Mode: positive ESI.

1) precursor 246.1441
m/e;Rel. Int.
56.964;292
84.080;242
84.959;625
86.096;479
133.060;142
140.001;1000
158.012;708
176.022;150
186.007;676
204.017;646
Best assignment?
Ion formula probably C10H20N3O4+. The call may need more than this one scan. Much of the strong signal is not assigned to this ion. tR 2.5 min.

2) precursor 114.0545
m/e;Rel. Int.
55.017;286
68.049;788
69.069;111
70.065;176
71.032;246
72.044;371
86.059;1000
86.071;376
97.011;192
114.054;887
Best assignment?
Ion C5H8NO2+, likely [M+H]+ of C5H7NO2; structure open. tR 2.6 min.
Peak formulas, by exact mass: 55.017 = C3H3O+ loss of C2H5NO | 68.049 = C4H6N+ loss of CH2O2 | 70.065 = C4H8N+ loss of CO2 | 72.044 = C3H6NO+ loss of C2H2O | 86.059 = C4H8NO+ loss of CO | 114.054 = precursor

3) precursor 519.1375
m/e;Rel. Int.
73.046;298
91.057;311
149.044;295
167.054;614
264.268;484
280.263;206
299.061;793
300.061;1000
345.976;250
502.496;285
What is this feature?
Reads as siloxane background ion. A better scan would help confirm this. tR 2.6 min.

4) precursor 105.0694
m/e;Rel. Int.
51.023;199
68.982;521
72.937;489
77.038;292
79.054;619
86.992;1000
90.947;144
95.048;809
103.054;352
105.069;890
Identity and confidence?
Ion formula probably C8H9+. Possibly formed in the source. tR 2.6 min.

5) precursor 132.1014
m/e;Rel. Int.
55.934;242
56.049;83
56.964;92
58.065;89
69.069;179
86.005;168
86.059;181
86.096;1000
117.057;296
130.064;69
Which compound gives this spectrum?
Tentatively Isoleucine, CCC(C)C(N)C(=O)O or a related isomer (C6H13NO2, [M+H]+). Class: Carboxylic acids and derivatives. tR 2.6 min.
Peak formulas, by exact mass: 56.049 = C3H6N+ loss of C3H8O2 | 58.065 = C3H8N+ loss of C3H6O2 | 69.069 = C5H9+ loss of CH5NO2 | 86.059 = C4H8NO+ loss of C2H6O | 86.096 = C5H12N+ loss of CH2O2
Chance of each structure for C6H13NO2 [M+H]+: Isoleucine, CCC(C)C(N)C(=O)O 0.52 | Leucine, CC(C)CC(N)C(=O)O 0.05 | not listed 0.43

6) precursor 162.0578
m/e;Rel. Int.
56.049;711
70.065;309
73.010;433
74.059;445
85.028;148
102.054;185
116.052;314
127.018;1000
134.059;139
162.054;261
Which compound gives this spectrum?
Composition C6H12NO2S+; not identified further. tR 2.6 min.
Peak formulas, by exact mass: 56.049 = C3H6N+ loss of C3H6O2S | 70.065 = C4H8N+ loss of C2H4O2S | 73.010 = C3H5S+ loss of C3H7NO2 | 74.059 = C3H8NO+ loss of C3H4OS | 85.028 = C4H5O2+ loss of C2H7NS | 102.054 = C4H8NO2+ loss of C2H4S | 116.052 = C5H10NS+ loss of CH2O2

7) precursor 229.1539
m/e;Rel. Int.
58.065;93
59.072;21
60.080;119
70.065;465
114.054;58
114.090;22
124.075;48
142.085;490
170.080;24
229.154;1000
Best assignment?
Tentatively Tmap, CC(C(=O)N1CCCC1C(=O)[O-])[N+](C)(C)C (C11H21N2O3, [M]+). Class: Carboxylic acids and derivatives. tR 2.6 min.
Peak formulas, by exact mass: 58.065 = C3H8N+ loss of C8H13NO3 | 60.080 = C3H10N+ loss of C8H11NO3 | 70.065 = C4H8N+ loss of C7H13NO3 | 114.054 = C5H8NO2+ loss of C6H13NO | 114.090 = C6H12NO+ loss of C5H9NO2 | 124.075 = C7H10NO+ loss of C4H11NO2 | 142.085 = C7H12NO2+ loss of C4H9NO | 170.080 = C8H12NO3+ loss of C3H9N | 229.154 = precursor
Chance of each structure for C11H20N2O3 [M]+: Tmap, CC(C(=O)N1CCCC1C(=O)[O-])[N+](C)(C)C 0.70 | not listed 0.30

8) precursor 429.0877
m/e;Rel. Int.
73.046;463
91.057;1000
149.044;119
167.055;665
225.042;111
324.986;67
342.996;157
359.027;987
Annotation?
Reads as siloxane background ion. tR 2.6 min.

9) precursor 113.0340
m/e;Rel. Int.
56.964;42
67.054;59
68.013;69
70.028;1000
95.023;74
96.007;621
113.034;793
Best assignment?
Tentatively Uracil, O=c1cc[nH]c(=O)[nH]1 (C4H4N2O2, [M+H]+). Class: Diazines. tR 2.6 min.
Peak formulas, by exact mass: 68.013 = C3H2NO+ loss of CH3NO | 70.028 = C3H4NO+ loss of HNCO | 95.023 = C4H3N2O+ loss of H2O | 96.007 = C4H2NO2+ loss of NH3 | 113.034 = precursor
Chance of each structure for C4H4N2O2 [M+H]+: Uracil, O=c1cc[nH]c(=O)[nH]1 0.61 | not listed 0.39

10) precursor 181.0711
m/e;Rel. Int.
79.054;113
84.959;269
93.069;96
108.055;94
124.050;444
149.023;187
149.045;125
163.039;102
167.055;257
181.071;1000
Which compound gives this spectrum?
Ion C7H9N4O2+, likely [M+H]+ of C7H8N4O2; structure open. Class: Imidazopyrimidines. tR 2.6 min.
Peak formulas, by exact mass: 108.055 = C5H6N3+ loss of C2H3NO2 | 124.050 = C5H6N3O+ loss of C2H3NO | 149.045 = C6H5N4O+ loss of CH4O | 167.055 = C6H7N4O2+ loss of CH2 | 181.071 = precursor
Chance of each structure for C7H8N4O2 [M+H]+: Paraxanthine, Cn1c(O)nc2ncn(C)c2c1=O 0.22 | Theophylline, Cn1c(=O)c2[nH]cnc2n(C)c1=O 0.15 | Theobromine, Cn1cnc2c1c(=O)[nH]c(=O)n2C 0.05 | not listed 0.58

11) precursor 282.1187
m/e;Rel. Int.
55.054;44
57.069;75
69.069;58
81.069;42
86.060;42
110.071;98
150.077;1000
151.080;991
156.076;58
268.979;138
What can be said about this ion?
Composition C11H16N5O4+; not identified further. Much of the strong signal is not assigned to this ion. tR 2.6 min.

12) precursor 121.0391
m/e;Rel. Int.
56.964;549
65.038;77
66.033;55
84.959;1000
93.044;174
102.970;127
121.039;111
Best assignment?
Ion formula probably C6H5N2O+. Much of the strong signal is not assigned to this ion. tR 2.7 min.

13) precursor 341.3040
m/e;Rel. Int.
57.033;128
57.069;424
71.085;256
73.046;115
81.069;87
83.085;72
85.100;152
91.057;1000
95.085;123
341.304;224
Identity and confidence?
Composition C21H41O3+; not identified further. tR 2.7 min.

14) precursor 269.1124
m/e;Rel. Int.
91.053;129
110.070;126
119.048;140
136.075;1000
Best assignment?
Tentatively Tyrosyl-Serine, NC(Cc1ccc(O)cc1)C(=O)NC(CO)C(=O)O or a related isomer (C12H16N2O5, [M+H]+). tR 2.7 min.
Peak formulas, by exact mass: 91.053 = C7H7+ loss of C5H10N2O5 | 119.048 = C8H7O+ loss of C4H10N2O4 | 136.075 = C8H10NO+ loss of C4H7NO4
Chance of each structure for C12H16N2O5 [M+H]+: Tyrosyl-Serine, NC(Cc1ccc(O)cc1)C(=O)NC(CO)C(=O)O 0.56 | NC(COC(=O)C(N)Cc1ccc(O)cc1)C(=O)O 0.03 | not listed 0.41

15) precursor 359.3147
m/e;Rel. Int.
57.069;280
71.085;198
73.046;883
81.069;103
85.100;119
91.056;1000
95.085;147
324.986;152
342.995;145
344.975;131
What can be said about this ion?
Composition C21H43O4+; not identified further. Much of the strong signal is not assigned to this ion. tR 2.7 min.

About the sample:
Organism or sample type: Homo sapiens
Instrument: Orbitrap Fusion Lumos
Study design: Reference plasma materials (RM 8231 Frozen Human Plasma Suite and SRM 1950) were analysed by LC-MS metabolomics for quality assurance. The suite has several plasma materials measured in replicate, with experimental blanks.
Sample metadata: group: suite 3 material C; material: plasma (NIST RM 8231 suite); extract: cold ethanol protein precipitation; method: C18 HSS T3, positive mode
Project: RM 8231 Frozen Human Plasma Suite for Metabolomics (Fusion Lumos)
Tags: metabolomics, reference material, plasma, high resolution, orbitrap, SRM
